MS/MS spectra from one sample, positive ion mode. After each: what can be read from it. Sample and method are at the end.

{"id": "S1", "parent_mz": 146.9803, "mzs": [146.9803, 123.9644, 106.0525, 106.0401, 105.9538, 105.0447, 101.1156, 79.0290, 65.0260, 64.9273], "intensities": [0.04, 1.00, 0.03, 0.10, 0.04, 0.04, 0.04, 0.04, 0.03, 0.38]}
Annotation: Probably not a sample metabolite as such: magnesium adduct ion, MgC2H4N2O2Cl+. Estimated probability 0.69. Eluted at 9.3 min.

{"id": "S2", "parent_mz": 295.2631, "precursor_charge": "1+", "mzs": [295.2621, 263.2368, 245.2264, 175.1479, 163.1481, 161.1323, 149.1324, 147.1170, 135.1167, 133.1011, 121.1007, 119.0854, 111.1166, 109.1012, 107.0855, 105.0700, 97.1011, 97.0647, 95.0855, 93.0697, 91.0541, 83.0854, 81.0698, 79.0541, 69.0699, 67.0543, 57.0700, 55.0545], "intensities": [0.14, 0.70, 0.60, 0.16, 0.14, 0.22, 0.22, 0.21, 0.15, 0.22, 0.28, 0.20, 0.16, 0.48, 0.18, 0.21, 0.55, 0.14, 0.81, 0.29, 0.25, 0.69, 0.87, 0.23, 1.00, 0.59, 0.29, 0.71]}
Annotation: Tentatively the lipid FA 18:1;O methyl ester (C19H36O3, [M+H-H2O]+). Estimated probability 0.66. Eluted at 9.4 min.
Peaks: 295.2621: C19H35O2+ (precursor) | 263.2368: C18H31O+ | 245.2264: C18H29+ | 163.1481: C12H19+ | 161.1323: C12H17+ | 149.1324: C11H17+ | 147.1170: C11H15+ | 135.1167: C10H15+ | 133.1011: C10H13+ | 121.1007: C9H13+ | 119.0854: C9H11+ | 111.1166: C8H15+ | 109.1012: C8H13+ | 107.0855: C8H11+ | 105.0700: C8H9+ | 97.1011: C7H13+ | 97.0647: C6H9O+ | 95.0855: C7H11+ | 93.0697: C7H9+ | 91.0541: C7H7+ | 83.0854: C6H11+ | 81.0698: C6H9+ | 79.0541: C6H7+ | 69.0699: C5H9+ | 67.0543: C5H7+ | 57.0700: C4H9+ | 55.0545: C4H7+

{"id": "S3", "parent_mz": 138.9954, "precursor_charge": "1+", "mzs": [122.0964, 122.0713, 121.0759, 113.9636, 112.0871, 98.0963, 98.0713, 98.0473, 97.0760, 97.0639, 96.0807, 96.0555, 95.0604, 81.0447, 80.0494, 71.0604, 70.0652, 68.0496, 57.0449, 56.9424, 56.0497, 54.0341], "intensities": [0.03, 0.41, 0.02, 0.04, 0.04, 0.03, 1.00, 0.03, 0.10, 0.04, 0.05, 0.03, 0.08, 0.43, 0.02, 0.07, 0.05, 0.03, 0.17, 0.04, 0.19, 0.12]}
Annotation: Probably not a sample metabolite as such: iron adduct ion, FeC4H7N2+. A better scan would help confirm this. Estimated probability 0.89. Eluted at 9.4 min.

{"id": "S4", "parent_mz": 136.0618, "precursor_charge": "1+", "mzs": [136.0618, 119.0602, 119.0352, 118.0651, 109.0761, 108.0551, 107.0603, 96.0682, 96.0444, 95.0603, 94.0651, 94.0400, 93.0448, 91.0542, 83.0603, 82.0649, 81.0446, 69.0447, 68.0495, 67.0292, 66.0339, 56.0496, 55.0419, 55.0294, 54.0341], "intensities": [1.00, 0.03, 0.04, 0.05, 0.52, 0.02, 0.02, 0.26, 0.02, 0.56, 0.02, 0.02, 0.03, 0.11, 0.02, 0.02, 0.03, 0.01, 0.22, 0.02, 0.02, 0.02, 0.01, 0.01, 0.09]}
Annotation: The ion is C5H6N5+. Eluted at 9.4 min.

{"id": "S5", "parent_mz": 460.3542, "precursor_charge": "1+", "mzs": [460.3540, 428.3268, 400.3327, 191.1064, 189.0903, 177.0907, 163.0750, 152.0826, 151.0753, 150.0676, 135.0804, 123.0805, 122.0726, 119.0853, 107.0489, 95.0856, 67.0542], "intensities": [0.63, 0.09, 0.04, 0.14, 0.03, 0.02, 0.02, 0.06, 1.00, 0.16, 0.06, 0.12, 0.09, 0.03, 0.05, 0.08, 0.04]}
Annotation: Candidate ion formulas, none certain: C27H46N3O3+ (score 0.57, explains 100%). If right, neutral C27H45N3O3, [M+H]+. Assuming C27H46N3O3+: fragments: 428.3268 C26H42N3O2+, 400.3327 C25H42N3O+, 191.1064 C12H15O2+, 152.0826 C7H10N3O+, 151.0753 C9H11O2+, 135.0804 C9H11O+, 123.0805 C8H11O+, 107.0489 C7H7O+, 95.0856 C7H11+. Eluted at 9.5 min.

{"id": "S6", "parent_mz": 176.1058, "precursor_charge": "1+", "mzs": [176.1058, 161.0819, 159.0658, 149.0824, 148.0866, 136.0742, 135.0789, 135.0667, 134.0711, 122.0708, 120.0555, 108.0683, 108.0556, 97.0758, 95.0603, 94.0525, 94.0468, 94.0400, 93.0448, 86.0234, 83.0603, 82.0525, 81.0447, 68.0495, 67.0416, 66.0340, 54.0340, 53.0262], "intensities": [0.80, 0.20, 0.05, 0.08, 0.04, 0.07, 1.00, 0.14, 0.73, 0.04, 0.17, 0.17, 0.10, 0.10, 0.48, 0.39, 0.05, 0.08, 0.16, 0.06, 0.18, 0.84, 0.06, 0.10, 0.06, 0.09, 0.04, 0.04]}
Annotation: Small ions: 149.0824 C7H9N4+, 135.0667 C6H7N4+, 134.0711 C7H8N3+, 120.0555 C6H6N3+, 108.0556 C5H6N3+, 68.0495 C4H6N+, 66.0340 C4H4N+. Eluted at 9.5 min.

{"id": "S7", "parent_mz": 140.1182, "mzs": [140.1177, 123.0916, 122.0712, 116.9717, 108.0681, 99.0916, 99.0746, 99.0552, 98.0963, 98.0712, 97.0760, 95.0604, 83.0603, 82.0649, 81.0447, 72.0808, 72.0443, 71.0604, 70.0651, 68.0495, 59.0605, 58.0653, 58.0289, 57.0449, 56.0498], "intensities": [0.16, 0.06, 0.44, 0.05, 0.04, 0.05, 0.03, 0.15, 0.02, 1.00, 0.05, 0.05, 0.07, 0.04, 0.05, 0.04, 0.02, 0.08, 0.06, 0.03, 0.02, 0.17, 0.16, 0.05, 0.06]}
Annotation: Ion C7H14N3+, likely [M+H]+ of C7H13N3; structure open. Estimated probability 0.88. Eluted at 9.6 min.
Peaks: 140.1177: C7H14N3+ (precursor) | 123.0916: C7H11N2+ | 99.0916: C5H11N2+ | 98.0712: C4H8N3+ | 97.0760: C5H9N2+ | 95.0604: C5H7N2+ | 83.0603: C4H7N2+ | 82.0649: C5H8N+ | 81.0447: C4H5N2+ | 71.0604: C3H7N2+ | 70.0651: C4H8N+ | 58.0653: C3H8N+ | 57.0449: C2H5N2+ | 56.0498: C3H6N+

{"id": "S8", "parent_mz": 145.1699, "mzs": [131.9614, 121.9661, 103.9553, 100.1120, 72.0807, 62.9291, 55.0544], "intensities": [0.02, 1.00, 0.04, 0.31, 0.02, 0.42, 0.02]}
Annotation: Ion C8H21N2+, likely [M+H]+ of C8H20N2; structure open. Some main peaks are unassigned, so the spectrum may be mixed. Eluted at 9.6 min.

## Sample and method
Organism or sample type: Mus musculus
Instrument: Q Exactive
Study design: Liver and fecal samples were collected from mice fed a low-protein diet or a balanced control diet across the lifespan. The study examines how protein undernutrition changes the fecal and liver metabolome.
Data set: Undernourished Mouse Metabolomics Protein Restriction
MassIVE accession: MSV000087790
